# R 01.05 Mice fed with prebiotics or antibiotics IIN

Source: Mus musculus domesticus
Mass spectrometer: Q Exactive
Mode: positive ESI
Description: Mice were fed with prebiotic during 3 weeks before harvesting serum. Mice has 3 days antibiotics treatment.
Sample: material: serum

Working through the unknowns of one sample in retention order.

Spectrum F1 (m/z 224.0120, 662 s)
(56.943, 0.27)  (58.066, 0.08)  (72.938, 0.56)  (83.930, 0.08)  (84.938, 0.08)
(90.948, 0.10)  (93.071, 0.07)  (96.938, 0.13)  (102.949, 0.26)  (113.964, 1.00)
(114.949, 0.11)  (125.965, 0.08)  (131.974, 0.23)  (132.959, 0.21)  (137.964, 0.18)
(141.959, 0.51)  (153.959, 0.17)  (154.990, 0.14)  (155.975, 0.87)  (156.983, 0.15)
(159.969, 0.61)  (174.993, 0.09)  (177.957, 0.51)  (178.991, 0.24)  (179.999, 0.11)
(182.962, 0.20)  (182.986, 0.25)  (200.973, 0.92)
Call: Reads as inorganic or metal-containing ion. Confidence 0.80.

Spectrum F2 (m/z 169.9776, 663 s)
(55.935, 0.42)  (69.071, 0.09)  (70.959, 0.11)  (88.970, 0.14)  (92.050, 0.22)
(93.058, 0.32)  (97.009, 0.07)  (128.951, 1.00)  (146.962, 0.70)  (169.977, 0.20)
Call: Reads as inorganic or metal-containing ion. Confidence 0.80.

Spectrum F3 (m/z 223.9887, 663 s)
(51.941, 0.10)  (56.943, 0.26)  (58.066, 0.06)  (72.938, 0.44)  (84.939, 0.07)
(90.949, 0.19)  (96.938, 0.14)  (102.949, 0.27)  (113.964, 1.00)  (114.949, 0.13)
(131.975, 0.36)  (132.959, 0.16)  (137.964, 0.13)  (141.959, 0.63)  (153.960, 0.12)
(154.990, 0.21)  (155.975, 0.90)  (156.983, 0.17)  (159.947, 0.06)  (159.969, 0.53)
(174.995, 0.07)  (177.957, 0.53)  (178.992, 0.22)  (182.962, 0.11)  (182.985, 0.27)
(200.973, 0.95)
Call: Reads as inorganic or metal-containing ion. Confidence 0.80.

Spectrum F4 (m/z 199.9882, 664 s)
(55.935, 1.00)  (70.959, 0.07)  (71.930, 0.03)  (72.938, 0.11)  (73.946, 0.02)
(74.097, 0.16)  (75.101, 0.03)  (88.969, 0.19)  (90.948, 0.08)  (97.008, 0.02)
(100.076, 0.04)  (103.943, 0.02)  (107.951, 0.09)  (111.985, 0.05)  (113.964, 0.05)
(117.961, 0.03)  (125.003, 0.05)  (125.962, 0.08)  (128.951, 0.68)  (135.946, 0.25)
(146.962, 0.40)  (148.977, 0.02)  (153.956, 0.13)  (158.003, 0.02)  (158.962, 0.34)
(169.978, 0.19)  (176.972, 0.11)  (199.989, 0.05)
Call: Reads as inorganic or metal-containing ion. Confidence 0.80.

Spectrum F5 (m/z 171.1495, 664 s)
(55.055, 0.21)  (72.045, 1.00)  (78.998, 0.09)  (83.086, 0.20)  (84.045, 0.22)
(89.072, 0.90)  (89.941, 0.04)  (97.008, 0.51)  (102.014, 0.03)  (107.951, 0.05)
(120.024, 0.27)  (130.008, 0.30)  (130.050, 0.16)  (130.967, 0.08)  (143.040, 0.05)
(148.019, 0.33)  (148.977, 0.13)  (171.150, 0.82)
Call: C9H19N2O+; most likely C9H18N2O as [M+H]+. No structure assigned. Confidence 0.79.
Peak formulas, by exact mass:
  171.150 C9H19N2O+ (precursor)
  89.072 C3H9N2O+
  84.045 C4H6NO+
  83.086 C6H11+
  72.045 C3H6NO+
  55.055 C4H7+
Possible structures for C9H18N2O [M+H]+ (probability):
  0.43 3-Cyclohexyl-1,1-dimethylurea, CN(C)C(=O)NC1CCCCC1
  0.57 something else

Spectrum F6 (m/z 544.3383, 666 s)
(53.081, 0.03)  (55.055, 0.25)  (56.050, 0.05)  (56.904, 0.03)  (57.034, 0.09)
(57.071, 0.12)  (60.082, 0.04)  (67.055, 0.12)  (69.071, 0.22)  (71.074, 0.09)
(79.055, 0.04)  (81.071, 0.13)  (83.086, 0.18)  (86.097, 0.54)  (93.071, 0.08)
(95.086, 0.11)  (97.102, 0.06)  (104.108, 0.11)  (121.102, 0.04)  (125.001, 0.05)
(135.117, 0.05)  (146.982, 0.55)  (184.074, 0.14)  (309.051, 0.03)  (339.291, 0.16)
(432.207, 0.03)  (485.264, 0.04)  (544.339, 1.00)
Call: Probably LPC 18:1, C26H52NO7P, as [M+Na]+. Confidence 0.88.
Peak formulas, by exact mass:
  544.339 C26H52NNaO7P+ (precursor)
  485.264 C23H43NaO7P+
  339.291 C21H39O3+
  146.982 C2H5NaO4P+
  135.117 C10H15+
  121.102 C9H13+
  104.108 C5H14NO+
  97.102 C7H13+
  95.086 C7H11+
  93.071 C7H9+
  86.097 C5H12N+
  83.086 C6H11+
  81.071 C6H9+
  79.055 C6H7+
  69.071 C5H9+
  67.055 C5H7+
  60.082 C3H10N+
  57.071 C4H9+
  57.034 C3H5O+
  56.050 C3H6N+
  55.055 C4H7+

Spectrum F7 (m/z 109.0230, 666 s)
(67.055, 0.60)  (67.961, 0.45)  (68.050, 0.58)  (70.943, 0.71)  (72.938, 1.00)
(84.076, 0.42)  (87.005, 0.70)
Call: Reads as inorganic or metal-containing ion. This scan alone may not settle the call. Confidence 0.78.

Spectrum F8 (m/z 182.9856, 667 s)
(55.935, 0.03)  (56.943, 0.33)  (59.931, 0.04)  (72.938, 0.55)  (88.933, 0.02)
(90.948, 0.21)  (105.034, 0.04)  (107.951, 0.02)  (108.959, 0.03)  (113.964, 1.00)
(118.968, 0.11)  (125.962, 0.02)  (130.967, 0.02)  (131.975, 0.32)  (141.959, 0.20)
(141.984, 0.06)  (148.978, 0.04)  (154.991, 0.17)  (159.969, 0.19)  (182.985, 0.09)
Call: Reads as inorganic or metal-containing ion. Confidence 0.80.

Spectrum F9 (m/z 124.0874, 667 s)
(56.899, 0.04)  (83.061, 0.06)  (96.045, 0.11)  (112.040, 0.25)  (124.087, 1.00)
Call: Best ion formula, uncertain: C6H10N3+. This scan alone may not settle the call.

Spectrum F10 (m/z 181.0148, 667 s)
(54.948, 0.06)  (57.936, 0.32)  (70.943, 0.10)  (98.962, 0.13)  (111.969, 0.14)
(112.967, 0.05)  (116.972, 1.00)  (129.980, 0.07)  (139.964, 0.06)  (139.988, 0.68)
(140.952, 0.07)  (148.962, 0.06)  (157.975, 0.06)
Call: Reads as inorganic or metal-containing ion. Confidence 0.80.

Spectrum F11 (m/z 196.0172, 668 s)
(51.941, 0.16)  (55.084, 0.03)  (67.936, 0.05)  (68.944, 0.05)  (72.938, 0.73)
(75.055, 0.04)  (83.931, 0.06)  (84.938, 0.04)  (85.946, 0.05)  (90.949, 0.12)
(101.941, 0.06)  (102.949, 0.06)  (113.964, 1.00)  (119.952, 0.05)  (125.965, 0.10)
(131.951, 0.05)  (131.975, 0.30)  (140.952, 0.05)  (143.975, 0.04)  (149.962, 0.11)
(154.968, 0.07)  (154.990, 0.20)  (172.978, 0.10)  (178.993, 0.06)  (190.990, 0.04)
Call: Reads as inorganic or metal-containing ion. Confidence 0.80.

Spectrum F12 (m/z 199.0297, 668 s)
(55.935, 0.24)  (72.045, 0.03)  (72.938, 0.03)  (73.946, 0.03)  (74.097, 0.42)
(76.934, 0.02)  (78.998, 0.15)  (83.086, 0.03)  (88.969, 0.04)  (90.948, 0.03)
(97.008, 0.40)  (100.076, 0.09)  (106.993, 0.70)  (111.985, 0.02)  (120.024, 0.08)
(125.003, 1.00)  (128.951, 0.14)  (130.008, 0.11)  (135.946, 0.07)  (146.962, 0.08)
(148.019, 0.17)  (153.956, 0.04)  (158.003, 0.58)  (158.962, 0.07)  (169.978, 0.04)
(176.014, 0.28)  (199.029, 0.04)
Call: Not annotated.

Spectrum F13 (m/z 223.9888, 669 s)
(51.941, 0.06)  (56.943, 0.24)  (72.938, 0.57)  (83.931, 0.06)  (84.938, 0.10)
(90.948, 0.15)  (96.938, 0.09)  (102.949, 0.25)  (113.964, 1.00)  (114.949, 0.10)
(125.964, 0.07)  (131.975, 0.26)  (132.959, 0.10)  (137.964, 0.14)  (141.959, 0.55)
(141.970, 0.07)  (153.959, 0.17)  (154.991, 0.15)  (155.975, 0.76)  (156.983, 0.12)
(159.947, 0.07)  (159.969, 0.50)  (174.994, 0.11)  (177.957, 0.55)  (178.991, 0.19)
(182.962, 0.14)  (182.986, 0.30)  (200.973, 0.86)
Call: Reads as inorganic or metal-containing ion. Confidence 0.80.

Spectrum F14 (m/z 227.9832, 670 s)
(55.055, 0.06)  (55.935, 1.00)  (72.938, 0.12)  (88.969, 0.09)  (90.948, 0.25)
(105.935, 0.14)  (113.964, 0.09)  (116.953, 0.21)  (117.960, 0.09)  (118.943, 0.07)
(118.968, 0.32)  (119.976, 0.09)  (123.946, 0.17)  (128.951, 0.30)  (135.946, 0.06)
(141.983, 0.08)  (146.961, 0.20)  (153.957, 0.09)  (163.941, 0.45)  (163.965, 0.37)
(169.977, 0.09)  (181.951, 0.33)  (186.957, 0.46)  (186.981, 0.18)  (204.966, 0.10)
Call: Reads as inorganic or metal-containing ion. Confidence 0.80.

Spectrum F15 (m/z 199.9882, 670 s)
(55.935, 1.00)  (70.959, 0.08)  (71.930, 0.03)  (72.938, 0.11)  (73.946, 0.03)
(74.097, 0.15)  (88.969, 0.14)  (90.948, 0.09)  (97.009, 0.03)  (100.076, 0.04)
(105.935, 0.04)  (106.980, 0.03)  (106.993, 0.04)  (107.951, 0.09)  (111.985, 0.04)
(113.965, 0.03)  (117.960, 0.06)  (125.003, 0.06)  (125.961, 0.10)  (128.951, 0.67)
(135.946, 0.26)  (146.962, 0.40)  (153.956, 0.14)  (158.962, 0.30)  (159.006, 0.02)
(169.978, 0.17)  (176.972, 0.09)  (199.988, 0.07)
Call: Reads as inorganic or metal-containing ion. Confidence 0.80.

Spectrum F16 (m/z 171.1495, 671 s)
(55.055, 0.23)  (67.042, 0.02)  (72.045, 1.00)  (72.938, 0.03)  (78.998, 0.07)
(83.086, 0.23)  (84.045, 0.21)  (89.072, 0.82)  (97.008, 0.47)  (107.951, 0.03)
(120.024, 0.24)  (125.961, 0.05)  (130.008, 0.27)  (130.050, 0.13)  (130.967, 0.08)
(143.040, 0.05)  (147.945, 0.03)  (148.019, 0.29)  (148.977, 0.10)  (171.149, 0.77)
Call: C9H19N2O+; most likely C9H18N2O as [M+H]+. No structure assigned. Confidence 0.79.
Peak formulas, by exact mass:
  171.149 C9H19N2O+ (precursor)
  89.072 C3H9N2O+
  84.045 C4H6NO+
  83.086 C6H11+
  72.045 C3H6NO+
  55.055 C4H7+
Possible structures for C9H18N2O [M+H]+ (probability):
  0.43 3-Cyclohexyl-1,1-dimethylurea, CN(C)C(=O)NC1CCCCC1
  0.57 something else

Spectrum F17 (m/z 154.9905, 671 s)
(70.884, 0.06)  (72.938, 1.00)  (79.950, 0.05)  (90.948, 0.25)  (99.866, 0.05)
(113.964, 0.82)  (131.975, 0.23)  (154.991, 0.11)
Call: Reads as inorganic or metal-containing ion. Confidence 0.80.

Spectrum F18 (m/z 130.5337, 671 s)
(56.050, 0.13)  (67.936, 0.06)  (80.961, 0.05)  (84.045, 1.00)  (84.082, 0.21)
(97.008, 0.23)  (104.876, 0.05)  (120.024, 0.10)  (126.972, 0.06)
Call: Unassigned.

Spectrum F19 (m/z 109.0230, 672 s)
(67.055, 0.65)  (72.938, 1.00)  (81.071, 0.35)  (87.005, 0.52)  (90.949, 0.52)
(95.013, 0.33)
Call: Reads as inorganic or metal-containing ion. This scan alone may not settle the call. Confidence 0.78.
